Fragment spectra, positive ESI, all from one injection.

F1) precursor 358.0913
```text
340.0817 <999> (C18H14NO6+)
312.0866 <747> (C17H14NO5+)
180.0651 <601> (C9H10NO3+)
152.0703 <450> (C8H10NO2+)
44.0492 <361> (C2H6N+)
178.0500 <226> (C9H8NO3+)
69.0342 <200> (C4H5O+)
284.0943 <185>
269.0435 <181> (C15H9O5+)
225.0526 <146>
330.0951 <140>
358.0887 <120> (precursor)
287.0572 <117> (C15H11O6+)
302.0999 <115>
271.0605 <113> (C15H11O5+)
268.0972 <111> (C16H14NO3+)
241.0530 <93>
207.0275 <91>
```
Likely formula C18H15NO7 ([M+H]+, ion C18H16NO7+). Confidence 0.88. RT = 198 s

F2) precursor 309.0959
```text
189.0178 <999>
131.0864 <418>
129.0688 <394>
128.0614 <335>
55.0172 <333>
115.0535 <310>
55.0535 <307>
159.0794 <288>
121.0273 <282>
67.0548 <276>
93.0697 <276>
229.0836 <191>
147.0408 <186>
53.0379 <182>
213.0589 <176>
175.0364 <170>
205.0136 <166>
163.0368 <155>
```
Small ions: 131.0864 C10H11+, 93.0697 C7H9+, 67.0548 C5H7+, 55.0535 C4H7+, 55.0172 C3H3O+, 53.0379 C4H5+. RT = 189 s

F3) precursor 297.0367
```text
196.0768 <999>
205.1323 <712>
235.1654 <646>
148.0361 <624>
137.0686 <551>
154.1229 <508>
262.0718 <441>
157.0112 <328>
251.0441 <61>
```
Ion formula probably C14H10NaO6+. Another ion of the same compound would help confirm this. Some main peaks are unassigned, so the spectrum may be mixed. RT = 205 s

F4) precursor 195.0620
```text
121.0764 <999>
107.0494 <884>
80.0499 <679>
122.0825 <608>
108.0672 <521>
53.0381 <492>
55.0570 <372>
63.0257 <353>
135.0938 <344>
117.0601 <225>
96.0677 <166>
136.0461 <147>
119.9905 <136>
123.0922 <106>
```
Composition C8H12NaO4+; not identified further. Another ion of the same compound would help confirm this. Some main peaks are unassigned, so the spectrum may be mixed. RT = 160 s

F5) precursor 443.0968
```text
229.0491 <999> (C13H9O4+)
43.0181 <956> (C2H3O+)
285.0387 <819> (C15H9O6+)
257.0448 <804> (C14H9O5+)
287.0549 <762> (C15H11O6+)
269.0825 <664> (C16H13O4+)
269.0448 <614> (C15H9O5+)
115.0532 <560>
185.0603 <501> (C12H9O2+)
297.0699 <501>
191.0329 <499> (C10H7O4+)
231.0625 <499>
255.0632 <452>
128.1070 <419>
275.0689 <400> (C18H11O3+)
69.0333 <400> (C4H5O+)
227.0689 <395>
295.0221 <382>
```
Ion formula probably C22H19O10+. Confidence 0.59. RT = 188 s

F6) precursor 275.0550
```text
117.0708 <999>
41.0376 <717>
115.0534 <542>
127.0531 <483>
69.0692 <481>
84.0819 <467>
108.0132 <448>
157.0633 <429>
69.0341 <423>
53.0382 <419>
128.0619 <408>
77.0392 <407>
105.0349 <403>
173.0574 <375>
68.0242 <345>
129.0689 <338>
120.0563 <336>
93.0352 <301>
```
Small ions: 117.0708 C9H9+, 84.0819 C5H10N+, 77.0392 C6H5+, 69.0692 C5H9+, 69.0341 C4H5O+, 53.0382 C4H5+, 41.0376 C3H5+. RT = 143 s

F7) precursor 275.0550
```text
117.0699 <999>
91.0537 <886> (C7H7+)
115.0538 <816> (C9H7+)
128.0613 <435> (C10H8+•)
129.0686 <398>
127.0542 <364> (C10H7+)
41.0377 <363> (C3H5+)
69.0329 <338> (C4H5O+)
145.0649 <327> (C10H9O+)
123.0442 <295> (C7H7O2+)
105.0334 <285> (C7H5O+)
173.0584 <270>
131.0496 <266> (C9H7O+)
77.0384 <256> (C6H5+)
191.0693 <234> (C11H11O3+)
55.0172 <225> (C3H3O+)
79.0536 <218> (C6H7+)
103.0544 <213> (C8H7+)
```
Ion formula probably C14H11O6+. Confidence 0.74. RT = 208 s

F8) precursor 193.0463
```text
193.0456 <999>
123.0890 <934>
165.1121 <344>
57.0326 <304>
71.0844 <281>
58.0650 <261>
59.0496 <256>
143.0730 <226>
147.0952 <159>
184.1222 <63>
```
Composition C8H10NaO4+; not identified further. Another ion of the same compound would help confirm this. RT = 152 s

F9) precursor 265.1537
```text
72.0804 <999> (C4H10N+)
166.0862 <238> (C9H12NO2+)
265.1547 <124> (precursor)
120.0818 <38>
```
[M+H]+ of C14H20N2O3; a weak lead is Valylphenylalanine, CC(C)C(N)C(=O)NC(Cc1ccccc1)C(=O)O or something close to it. Confidence 0.68. RT = 184 s.
Chance of each structure for C14H20N2O3 [M+H]+: Valylphenylalanine, CC(C)C(N)C(=O)NC(Cc1ccccc1)C(=O)O 68%; something else 32%

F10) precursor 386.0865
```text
241.0477 <999>
44.0491 <831> (C2H6N+)
269.0433 <686> (C15H9O5+)
213.0538 <643> (C13H9O3+)
297.0379 <557> (C16H9O6+)
241.0827 <555>
128.0582 <553>
169.0649 <541> (C12H9O+)
187.0744 <424> (C12H11O2+)
79.0558 <418>
279.0671 <417> (C17H11O4+)
91.0533 <361> (C7H7+)
225.0504 <354>
295.0640 <332>
201.0577 <325>
195.0799 <314> (C14H11O+)
123.0657 <254>
281.0799 <251> (C17H13O4+)
```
Ion formula probably C19H16NO8+. Confidence 0.87. RT = 182 s.
Chance of each structure for C19H15NO8 [M+H]+: O=C(O)CN(CC(=O)O)Cc1cc2c(c(O)c1O)C(=O)c1ccccc1C2=O 47%; something else 53%

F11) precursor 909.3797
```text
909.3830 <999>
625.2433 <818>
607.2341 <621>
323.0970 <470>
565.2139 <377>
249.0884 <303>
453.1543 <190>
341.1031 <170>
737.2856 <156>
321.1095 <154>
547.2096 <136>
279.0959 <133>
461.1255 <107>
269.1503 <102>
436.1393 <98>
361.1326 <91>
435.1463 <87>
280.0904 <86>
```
Ion formula probably C39H62KN6O16+. Another ion of the same compound would help confirm this. Confidence 0.63. RT = 211 s

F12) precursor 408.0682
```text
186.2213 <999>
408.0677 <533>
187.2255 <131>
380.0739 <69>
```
Ion formula probably C19H15NNaO8+. Another ion of the same compound would help confirm this. Some main peaks are unassigned, so the spectrum may be mixed. RT = 175 s

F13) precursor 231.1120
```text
143.0732 <999> (C10H9N+•)
201.0643 <364>
74.0233 <241> (C2H4NO2+)
130.0655 <235> (C9H8N+ indolylmethyl (quinolinium))
167.0729 <216> (C12H9N+•)
168.0813 <211> (C12H10N+)
154.0660 <184> (C11H8N+)
72.0814 <152> (C4H10N+)
116.0634 <141>
199.0892 <129>
140.0597 <110>
146.0868 <101>
156.0815 <97> (C11H10N+)
153.0598 <96>
79.0548 <91> (C6H7+)
155.0598 <90> (C10H7N2+)
118.0644 <88> (C8H8N+)
100.0201 <80>
```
Likely Tetrahydroharman-3-carboxylic acid, CC1NC(C(=O)O)Cc2c1[nH]c1ccccc21 (C13H14N2O2, [M+H]+). Confidence 0.76. RT = 159 s.
Chance of each structure for C13H14N2O2 [M+H]+: Tetrahydroharman-3-carboxylic acid, CC1NC(C(=O)O)Cc2c1[nH]c1ccccc21 76%; CC1c2c([nH]c3ccccc23)CNC1C(=O)O 6%; 2-amino-3-(2-methylidene-1H-quinolin-4-yl)propanoic acid, C=C1C=C(CC(N)C(=O)O)c2ccccc2N1 3%; something else 15%

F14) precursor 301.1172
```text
283.1065 <999> (C16H15N2O3+)
239.0813 <205> (C14H11N2O2+)
211.0859 <139> (C13H11N2O+)
195.0530 <75>
247.0873 <64> (C16H11N2O+)
265.0973 <47> (C16H13N2O2+)
167.0583 <32>
182.1157 <29>
69.0686 <24>
301.1157 <22> (precursor)
```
Tentatively 3,4,5-trihydroxy-1-(9H-pyrido[3,4-b]indol-1-yl)pentan-1-one, O=C(CC(O)C(O)CO)c1nccc2c1[nH]c1ccccc12 (C16H16N2O4, [M+H]+). Class: Harmala alkaloids. Confidence 0.62. RT = 171 s.
Chance of each structure for C16H16N2O4 [M+H]+: 3,4,5-trihydroxy-1-(9H-pyrido[3,4-b]indol-1-yl)pentan-1-one, O=C(CC(O)C(O)CO)c1nccc2c1[nH]c1ccccc12 62%; 3,4,5-trihydroxy-2-(9H-pyrido[3,4-b]indol-1-yl)pentanal, O=CC(c1nccc2c1[nH]c1ccccc12)C(O)C(O)CO 3%; something else 35%

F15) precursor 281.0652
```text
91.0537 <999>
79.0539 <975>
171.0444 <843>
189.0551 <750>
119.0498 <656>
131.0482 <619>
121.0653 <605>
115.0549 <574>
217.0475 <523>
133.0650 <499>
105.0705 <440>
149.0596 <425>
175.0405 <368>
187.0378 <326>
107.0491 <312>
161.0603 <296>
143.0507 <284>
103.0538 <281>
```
Small ions: 121.0653 C8H9O+, 115.0549 C9H7+, 105.0705 C8H9+, 103.0538 C8H7+, 91.0537 C7H7+, 79.0539 C6H7+. RT = 147 s

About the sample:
Species: Penicillium atrosanguineum
Mass spectrometer: 6545 Q-TOF LC/MS
Preparation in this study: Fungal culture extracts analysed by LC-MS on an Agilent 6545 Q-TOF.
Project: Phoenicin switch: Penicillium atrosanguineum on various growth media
